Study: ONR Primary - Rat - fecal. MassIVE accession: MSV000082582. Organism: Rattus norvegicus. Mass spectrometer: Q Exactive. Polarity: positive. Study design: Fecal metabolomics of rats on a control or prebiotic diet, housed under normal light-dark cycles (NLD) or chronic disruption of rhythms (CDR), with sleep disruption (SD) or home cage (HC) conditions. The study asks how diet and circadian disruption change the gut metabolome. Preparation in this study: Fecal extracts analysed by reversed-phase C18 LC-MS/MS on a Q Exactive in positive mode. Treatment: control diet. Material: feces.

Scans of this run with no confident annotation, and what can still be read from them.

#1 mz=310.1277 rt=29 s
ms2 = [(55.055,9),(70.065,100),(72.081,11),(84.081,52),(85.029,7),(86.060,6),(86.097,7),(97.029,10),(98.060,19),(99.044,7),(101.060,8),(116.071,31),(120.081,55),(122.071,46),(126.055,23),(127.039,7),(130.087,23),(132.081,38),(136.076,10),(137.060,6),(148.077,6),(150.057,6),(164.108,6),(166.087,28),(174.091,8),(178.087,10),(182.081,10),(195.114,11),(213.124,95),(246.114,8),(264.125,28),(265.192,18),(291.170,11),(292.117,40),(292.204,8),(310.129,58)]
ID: Neutral losses: H2O to 292.117. Ion formula probably C15H20NO6+.

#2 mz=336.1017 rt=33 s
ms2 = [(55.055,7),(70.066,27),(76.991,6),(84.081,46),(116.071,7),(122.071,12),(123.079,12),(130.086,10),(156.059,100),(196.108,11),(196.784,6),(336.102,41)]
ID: Low-mass fragments fit 122.071 C6H8N3+, 116.071 C5H10NO2+, 84.081 C5H10N+, 70.066 C4H8N+, 55.055 C4H7+. Ranked ion formulas (unconfirmed): C15H18N3O4S+, score 0.51. Top candidate: [M+H]+ of C15H17N3O4S. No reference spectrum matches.

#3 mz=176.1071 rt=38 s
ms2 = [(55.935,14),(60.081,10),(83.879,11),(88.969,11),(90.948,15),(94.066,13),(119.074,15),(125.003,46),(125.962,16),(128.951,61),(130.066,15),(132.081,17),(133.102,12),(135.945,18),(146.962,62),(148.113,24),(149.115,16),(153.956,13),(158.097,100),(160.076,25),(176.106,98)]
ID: Neutral losses: H2O to 158.097, CO to 148.113, HNCO to 133.102, C2H6O to 130.066. The ion is C11H14NO+.

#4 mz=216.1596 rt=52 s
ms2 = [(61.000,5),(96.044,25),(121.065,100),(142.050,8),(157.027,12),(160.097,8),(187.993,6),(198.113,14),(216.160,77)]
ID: Fragment formulas: 121.065 C8H9O+, 96.044 C5H6NO+. Likely formula C11H21NO3 ([M+H]+, ion C11H22NO3+).
Ranked candidates for C11H21NO3 [M+H]+: CC(=O)CC(C)NC(CC(C)C)C(=O)O, p=0.07 | CCC=CCCCNC(C(=O)O)C(C)O, p=0.05 | CCC(C)C(NC(C)CC(C)=O)C(=O)O, p=0.03 | not listed, p=0.85

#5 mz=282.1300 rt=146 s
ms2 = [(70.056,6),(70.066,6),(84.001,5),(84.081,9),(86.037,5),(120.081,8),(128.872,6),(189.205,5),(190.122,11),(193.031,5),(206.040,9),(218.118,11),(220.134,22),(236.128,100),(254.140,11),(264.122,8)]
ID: Low-mass fragments fit 120.081 C8H10N+, 84.081 C5H10N+, 70.066 C4H8N+. No formula scored well. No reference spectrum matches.

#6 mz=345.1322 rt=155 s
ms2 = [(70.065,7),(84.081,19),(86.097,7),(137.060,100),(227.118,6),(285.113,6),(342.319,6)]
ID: Low-mass fragments fit 86.097 C5H12N+, 84.081 C5H10N+, 70.065 C4H8N+. No formula scored well. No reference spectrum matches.

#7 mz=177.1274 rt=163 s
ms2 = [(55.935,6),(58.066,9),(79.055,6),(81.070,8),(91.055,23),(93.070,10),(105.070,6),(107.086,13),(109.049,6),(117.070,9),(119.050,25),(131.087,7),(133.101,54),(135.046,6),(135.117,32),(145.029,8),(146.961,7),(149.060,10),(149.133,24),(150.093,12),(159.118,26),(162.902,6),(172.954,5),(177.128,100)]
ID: Neutral losses: H2O to 159.118, CO to 149.133, C2H2O to 135.117, C2H6O to 131.087. The ion is C12H17O+. This scan alone may not settle the call.

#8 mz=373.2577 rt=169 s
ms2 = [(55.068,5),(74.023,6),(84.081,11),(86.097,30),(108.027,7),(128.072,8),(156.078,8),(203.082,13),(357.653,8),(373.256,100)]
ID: Low-mass fragments fit 86.097 C5H12N+, 84.081 C5H10N+. No formula scored well. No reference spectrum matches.

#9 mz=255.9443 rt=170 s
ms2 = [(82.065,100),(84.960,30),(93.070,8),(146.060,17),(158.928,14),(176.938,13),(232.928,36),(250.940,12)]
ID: No formula scored well. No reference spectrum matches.

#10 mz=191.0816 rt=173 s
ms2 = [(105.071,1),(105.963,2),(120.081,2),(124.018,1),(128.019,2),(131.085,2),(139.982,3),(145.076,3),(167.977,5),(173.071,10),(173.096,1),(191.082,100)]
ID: Neutral losses: H2O to 173.071, CH2O2 to 145.076. Tentatively Procodazole, O=C(O)CCc1nc2ccccc2[nH]1 or a related isomer (C10H10N2O2, [M+H]+).
Ranked candidates for C10H10N2O2 [M+H]+: Procodazole, O=C(O)CCc1nc2ccccc2[nH]1, p=0.20 | 6,7-dimethyl-1,4-dihydroquinoxaline-2,3-dione, Cc1cc2[nH]c(=O)c(=O)[nH]c2cc1C, p=0.03 | not listed, p=0.77

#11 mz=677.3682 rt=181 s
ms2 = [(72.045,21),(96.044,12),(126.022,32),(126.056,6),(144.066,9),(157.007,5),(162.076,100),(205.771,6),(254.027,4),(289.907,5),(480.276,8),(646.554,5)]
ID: Low-mass fragments fit 144.066 C6H10NO3+, 126.056 C6H8NO2+, 96.044 C5H6NO+, 72.045 C3H6NO+. Ranked ion formulas (unconfirmed): C32H57N2O11S+, score 0.23. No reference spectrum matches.

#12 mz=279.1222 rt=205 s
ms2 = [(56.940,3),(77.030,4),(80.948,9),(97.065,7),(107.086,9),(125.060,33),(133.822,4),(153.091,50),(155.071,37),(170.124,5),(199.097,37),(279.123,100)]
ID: Ion formula probably C15H19O5+.

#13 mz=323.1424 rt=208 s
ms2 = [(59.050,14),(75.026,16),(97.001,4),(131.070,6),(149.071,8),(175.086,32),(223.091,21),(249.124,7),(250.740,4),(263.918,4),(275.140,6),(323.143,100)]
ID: Neutral losses: CH4S to 275.140. Ion formula probably C16H23N2O3S+.

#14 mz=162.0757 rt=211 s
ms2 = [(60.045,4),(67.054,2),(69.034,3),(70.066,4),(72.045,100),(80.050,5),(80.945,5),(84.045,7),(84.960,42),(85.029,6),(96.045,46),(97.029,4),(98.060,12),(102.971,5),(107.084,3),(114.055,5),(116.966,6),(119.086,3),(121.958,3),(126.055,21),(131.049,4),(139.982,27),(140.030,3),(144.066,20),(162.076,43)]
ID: Neutral losses: H2O to 144.066, 2 H2O to 126.055, CH2O2 + H2O to 98.060. The ion is C6H12NO4+.
Ranked candidates for C6H13NO5 [M+H-H2O]+: Glucosamine, NC1C(O)OC(CO)C(O)C1O, p=0.30 | 2-amino-3,4,5,6-tetrahydroxyhexanal, NC(C=O)C(O)C(O)C(O)CO, p=0.09 | not listed, p=0.61

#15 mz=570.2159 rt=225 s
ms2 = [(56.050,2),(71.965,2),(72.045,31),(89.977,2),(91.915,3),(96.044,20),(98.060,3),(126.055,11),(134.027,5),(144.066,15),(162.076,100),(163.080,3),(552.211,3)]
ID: Ranked ion formulas (unconfirmed): C30H36NO8S+, score 0.60. Top candidate: [M+H]+ of C30H35NO8S. Under C30H36NO8S+: main product ions: 162.076 C6H12NO4+, 144.066 C6H10NO3+, 96.044 C5H6NO+, 72.045 C3H6NO+. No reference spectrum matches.

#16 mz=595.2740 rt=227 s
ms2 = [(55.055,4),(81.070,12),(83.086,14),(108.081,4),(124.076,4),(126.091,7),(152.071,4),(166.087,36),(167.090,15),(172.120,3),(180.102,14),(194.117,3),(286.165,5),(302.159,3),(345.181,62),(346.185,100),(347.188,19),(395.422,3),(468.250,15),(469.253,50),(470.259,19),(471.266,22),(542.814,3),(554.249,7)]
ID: Low-mass fragments fit 166.087 C9H12NO2+, 126.091 C7H12NO+, 83.086 C6H11+, 81.070 C6H9+. No formula scored well. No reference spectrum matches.
